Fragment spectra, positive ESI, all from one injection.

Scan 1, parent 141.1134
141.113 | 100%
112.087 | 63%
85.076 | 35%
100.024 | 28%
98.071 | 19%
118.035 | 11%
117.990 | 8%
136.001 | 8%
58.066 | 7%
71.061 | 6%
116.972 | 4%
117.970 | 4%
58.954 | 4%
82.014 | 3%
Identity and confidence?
[M+H]+ of C6H12N4; best candidate, uncertain: Methenamine, C1N2CN3CN1CN(C2)C3. Elutes at 16 s.
Peaks:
58.066 C3H8N+ loss of C3H5N3
71.061 C3H7N2+ loss of C3H6N2
85.076 C4H9N2+ loss of C2H4N2
98.071 C4H8N3+ loss of C2H5N
112.087 C5H10N3+ loss of CH3N
141.113 C6H13N4+ precursor
Ranked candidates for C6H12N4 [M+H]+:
Methenamine, C1N2CN3CN1CN(C2)C3 (59%)
1,3,5,7-tetrazatricyclo[5.1.1.13,5]decane, C1N2CN1CN1CN(C1)C2 (19%)
something else (22%)

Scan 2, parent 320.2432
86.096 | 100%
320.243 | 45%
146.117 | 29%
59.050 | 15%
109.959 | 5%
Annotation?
Formula candidates: C16H34NO5+ (score 0.77, explains 77%). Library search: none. Elutes at 149 s.

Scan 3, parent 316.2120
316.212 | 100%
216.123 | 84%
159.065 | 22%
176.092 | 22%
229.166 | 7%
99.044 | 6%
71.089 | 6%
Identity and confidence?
[M+H]+ of C16H29NO5; best candidate, uncertain: COC(=O)CCC(=O)OCCN1C(C)(C)CC(O)CC1(C)C. Elutes at 85 s.
Peaks:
99.044 C5H7O2+
159.065 C7H11O4+ loss of C9H19NO
176.092 C7H14NO4+ loss of C9H16O
216.123 C10H18NO4+ loss of C6H12O
316.212 C16H30NO5+ precursor
Ranked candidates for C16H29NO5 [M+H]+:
COC(=O)CCC(=O)OCCN1C(C)(C)CC(O)CC1(C)C (63%)
C=C(CC(=O)OC)OOCCN1C(C)(C)CC(O)CC1(C)C (6%)
COC(=O)CCC(=O)OCCN1C(C)(C)CCC(O)C1(C)C (3%)
something else (28%)

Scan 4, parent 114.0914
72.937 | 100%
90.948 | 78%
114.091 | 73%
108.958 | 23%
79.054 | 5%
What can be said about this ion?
Tentative composition C6H12NO+. Some main peaks are unassigned, so the spectrum may be mixed. Elutes at 55 s.

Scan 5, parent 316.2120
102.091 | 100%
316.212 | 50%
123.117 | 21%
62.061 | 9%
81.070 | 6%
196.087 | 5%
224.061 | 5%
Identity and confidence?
Ion C16H30NO5+, likely [M+H]+ of C16H29NO5; structure open. Elutes at 121 s.
Peaks:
62.061 C2H8NO+
81.070 C6H9+
102.091 C5H12NO+
123.117 C9H15+ loss of C7H15NO5
316.212 C16H30NO5+ precursor
Ranked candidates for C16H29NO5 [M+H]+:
COC(=O)CCC(=O)OCCN1C(C)(C)CC(O)CC1(C)C (11%)
CC1(C)CC(OC(=O)CCCC(=O)O)CC(C)(C)N1CCO (in silico) (3%)
COC(=O)CCC(=O)OC1CC(C)(C)N(CCO)C(C)(C)C1 (in silico) (3%)
something else (83%)

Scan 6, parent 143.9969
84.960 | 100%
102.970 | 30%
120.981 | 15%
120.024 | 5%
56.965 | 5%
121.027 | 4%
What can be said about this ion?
Likely calcium adduct ion: CaC4H5N2Na+. Elutes at 174 s.

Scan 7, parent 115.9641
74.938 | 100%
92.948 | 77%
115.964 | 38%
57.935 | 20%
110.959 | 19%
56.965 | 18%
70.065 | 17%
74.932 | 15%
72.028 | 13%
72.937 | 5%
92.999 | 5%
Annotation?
Reads as inorganic or metal-containing ion. Elutes at 15 s.

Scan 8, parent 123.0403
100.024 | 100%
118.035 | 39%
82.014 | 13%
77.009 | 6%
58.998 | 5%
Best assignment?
Likely magnesium adduct ion: MgC4H7N2O+. Elutes at 15 s.

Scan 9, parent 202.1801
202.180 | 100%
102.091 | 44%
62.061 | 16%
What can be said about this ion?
Ion C11H24NO2+, likely [M+H]+ of C11H23NO2; structure open. Elutes at 19 s.
Peaks:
62.061 C2H8NO+ loss of C9H16O
102.091 C5H12NO+ loss of C6H12O
202.180 C11H24NO2+ precursor
Ranked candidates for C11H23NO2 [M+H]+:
4-Hydroxy-1-(2-hydroxyethyl)-2,2,6,6-tetramethylpiperidine, CC1(C)CC(O)CC(C)(C)N1CCO (47%)
something else (53%)

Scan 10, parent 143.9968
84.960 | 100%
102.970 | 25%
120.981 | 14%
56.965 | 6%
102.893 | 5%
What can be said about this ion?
Likely calcium adduct ion: CaC4H5N2Na+. Elutes at 18 s.

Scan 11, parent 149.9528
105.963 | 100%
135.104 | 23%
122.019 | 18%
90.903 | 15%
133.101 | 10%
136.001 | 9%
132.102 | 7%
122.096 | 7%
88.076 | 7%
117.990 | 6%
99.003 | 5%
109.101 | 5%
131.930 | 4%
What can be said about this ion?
Reads as inorganic or metal-containing ion. A better scan would help confirm this. Elutes at 17 s.

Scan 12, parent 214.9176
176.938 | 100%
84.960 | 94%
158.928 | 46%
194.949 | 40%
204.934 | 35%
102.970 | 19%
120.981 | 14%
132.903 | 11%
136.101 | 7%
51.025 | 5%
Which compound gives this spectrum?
Reads as inorganic or metal-containing ion. Elutes at 18 s.

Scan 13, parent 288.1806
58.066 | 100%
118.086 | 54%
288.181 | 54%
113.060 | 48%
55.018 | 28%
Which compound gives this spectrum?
Tentative composition C14H26NO5+. Elutes at 162 s.
Peaks:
55.018 C3H3O+
58.066 C3H8N+
113.060 C6H9O2+ loss of C8H17NO3
118.086 C5H12NO2+ loss of C9H14O3
288.181 C14H26NO5+ precursor

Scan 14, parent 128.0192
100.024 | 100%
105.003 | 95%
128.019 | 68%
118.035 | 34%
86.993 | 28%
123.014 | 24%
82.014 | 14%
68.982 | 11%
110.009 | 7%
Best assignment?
Likely magnesium adduct ion: MgC3H6NO3+. Elutes at 15 s.

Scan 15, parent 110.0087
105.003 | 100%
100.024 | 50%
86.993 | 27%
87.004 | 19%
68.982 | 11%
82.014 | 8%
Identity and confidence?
Likely magnesium adduct ion: MgC3H4NO2+. Elutes at 16 s.

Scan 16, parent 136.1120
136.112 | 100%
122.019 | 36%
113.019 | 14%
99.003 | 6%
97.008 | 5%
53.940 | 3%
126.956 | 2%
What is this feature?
Tentative composition C9H14N+. Elutes at 23 s.

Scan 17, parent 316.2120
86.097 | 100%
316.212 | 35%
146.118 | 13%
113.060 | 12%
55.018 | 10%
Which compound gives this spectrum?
Ion C16H30NO5+, likely [M+H]+ of C16H29NO5; structure open. Class: Carboxylic acids and derivatives. A better scan would help confirm this. Elutes at 177 s.
Peaks:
55.018 C3H3O+
86.097 C5H12N+
113.060 C6H9O2+
146.118 C7H16NO2+ loss of C9H14O3
316.212 C16H30NO5+ precursor

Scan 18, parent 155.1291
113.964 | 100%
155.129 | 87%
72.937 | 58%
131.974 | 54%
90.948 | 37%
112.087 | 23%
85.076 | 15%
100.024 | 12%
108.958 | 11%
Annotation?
The ion is C7H15N4+. This ion alone may not settle the call. Some main peaks are unassigned, so the spectrum may be mixed. Elutes at 20 s.

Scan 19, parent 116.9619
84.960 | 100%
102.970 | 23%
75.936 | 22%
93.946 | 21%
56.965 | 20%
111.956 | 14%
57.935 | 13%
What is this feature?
Reads as inorganic or metal-containing ion. Elutes at 18 s.

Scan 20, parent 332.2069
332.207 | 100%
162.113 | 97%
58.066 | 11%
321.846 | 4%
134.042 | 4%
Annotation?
Tentative composition C16H30NO6+. This ion alone may not settle the call. Elutes at 160 s.
Peaks:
58.066 C3H8N+
162.113 C7H16NO3+ loss of C9H14O3
332.207 C16H30NO6+ precursor

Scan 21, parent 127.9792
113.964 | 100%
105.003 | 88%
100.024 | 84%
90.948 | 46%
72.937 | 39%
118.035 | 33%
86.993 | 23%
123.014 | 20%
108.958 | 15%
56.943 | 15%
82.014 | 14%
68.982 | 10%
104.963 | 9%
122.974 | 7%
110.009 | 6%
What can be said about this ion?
Reads as inorganic or metal-containing ion. Elutes at 19 s.

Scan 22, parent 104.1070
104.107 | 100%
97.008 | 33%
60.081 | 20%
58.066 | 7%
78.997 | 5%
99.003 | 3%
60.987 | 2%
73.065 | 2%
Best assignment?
The ion is C5H14NO+. Elutes at 17 s.

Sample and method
Source given for the study: environmental samples
Acquired on: Q Exactive
Run details: material: soil; method: C18 reversed-phase, positive mode, Q Exactive DDA
Project: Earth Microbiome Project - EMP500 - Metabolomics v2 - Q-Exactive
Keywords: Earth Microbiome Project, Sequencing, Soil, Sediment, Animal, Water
